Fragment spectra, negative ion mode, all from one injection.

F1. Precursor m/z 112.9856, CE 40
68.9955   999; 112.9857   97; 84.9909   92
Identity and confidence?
Neutral losses: CO2 to 68.9955. Assigned ions: 84.9909 CF3O-, 68.9955 CF3-. Likely formula C2HF3O2 ([M-H]-, ion C2F3O2-). tR 301 s.
Possible structures for C2HF3O2 [M-H]- (probability): Trifluoroacetic acid, O=C(O)C(F)(F)F (55%); something else (45%)

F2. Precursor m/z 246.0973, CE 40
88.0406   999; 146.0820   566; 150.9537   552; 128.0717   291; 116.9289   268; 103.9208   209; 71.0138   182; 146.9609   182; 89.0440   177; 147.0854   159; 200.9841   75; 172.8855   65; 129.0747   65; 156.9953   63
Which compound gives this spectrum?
No confident formula. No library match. tR 302 s.

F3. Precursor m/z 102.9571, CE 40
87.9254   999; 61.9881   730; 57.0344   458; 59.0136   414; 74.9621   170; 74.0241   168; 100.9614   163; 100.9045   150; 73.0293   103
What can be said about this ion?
No confident formula. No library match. The spectrum may be mixed. tR 303 s.

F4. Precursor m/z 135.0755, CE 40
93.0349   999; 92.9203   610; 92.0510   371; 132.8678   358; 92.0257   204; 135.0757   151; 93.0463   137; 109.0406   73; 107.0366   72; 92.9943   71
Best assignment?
No confident formula. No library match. The spectrum may be mixed. tR 303 s.

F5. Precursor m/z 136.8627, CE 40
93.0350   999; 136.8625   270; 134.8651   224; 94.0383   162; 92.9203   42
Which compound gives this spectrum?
Reads as inorganic or metal-containing ion. A better scan would help confirm this. The spectrum may be mixed. tR 305 s.

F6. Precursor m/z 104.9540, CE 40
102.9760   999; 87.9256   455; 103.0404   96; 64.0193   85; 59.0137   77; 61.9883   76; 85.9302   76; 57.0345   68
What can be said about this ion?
No confident formula. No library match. tR 305 s.

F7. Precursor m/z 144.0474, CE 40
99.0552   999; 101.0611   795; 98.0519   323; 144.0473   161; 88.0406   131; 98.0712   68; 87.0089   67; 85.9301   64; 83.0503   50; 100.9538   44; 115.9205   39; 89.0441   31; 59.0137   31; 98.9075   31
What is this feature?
No confident formula. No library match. tR 306 s.

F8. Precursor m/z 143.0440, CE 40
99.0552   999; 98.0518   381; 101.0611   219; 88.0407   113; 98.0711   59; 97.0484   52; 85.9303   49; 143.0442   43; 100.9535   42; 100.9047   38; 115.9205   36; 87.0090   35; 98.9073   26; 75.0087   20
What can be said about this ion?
Neutral losses: CO2 to 99.0552. No confident formula. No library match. The spectrum may be mixed. tR 306 s.

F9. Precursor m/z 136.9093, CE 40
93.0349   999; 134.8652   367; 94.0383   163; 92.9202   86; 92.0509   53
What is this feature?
Reads as inorganic or metal-containing ion. The spectrum may be mixed. tR 309 s.

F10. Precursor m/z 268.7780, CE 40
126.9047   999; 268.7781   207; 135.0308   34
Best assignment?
Reads as inorganic or metal-containing ion. A better scan would help confirm this. tR 310 s.

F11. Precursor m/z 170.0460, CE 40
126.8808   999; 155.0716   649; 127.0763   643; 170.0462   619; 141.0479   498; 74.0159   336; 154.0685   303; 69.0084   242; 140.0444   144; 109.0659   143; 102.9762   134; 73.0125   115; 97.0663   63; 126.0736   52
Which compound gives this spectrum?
No confident formula. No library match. tR 310 s.

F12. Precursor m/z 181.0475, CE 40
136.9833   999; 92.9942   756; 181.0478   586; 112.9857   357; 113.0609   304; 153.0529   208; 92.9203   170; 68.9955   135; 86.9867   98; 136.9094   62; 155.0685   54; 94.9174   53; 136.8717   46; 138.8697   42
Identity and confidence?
Neutral losses: C5H8 to 112.9857. No confident formula. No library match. The spectrum may be mixed. tR 311 s.

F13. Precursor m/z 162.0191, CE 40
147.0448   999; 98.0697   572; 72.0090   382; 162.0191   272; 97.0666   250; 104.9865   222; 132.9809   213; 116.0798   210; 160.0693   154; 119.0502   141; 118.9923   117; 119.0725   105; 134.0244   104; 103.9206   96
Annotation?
Neutral losses: CO to 134.0244. No confident formula. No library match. tR 311 s.

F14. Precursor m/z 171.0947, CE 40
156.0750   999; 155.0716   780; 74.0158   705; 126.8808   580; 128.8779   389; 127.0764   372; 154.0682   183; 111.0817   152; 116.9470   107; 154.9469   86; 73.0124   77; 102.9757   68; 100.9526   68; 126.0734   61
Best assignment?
No confident formula. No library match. The spectrum may be mixed. tR 311 s.

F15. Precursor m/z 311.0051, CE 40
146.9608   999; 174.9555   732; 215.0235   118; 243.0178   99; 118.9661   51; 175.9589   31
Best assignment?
Reads as inorganic or metal-containing ion. The spectrum may be mixed. tR 313 s.

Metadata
Source: Caenorhabditis elegans
Preparation in this study: Pooled samples resuspended in 120 uL water; HSS T3 UPLC, water/acetonitrile with 0.1% formic acid gradient; Q Exactive Orbitrap, positive and negative, 70-1000 m/z, data-dependent MS/MS.
Sample metadata: treatment: heat shock; fraction: 4-4.5 min; method: negative mode; fractionation: fraction 4-4.5 min
Data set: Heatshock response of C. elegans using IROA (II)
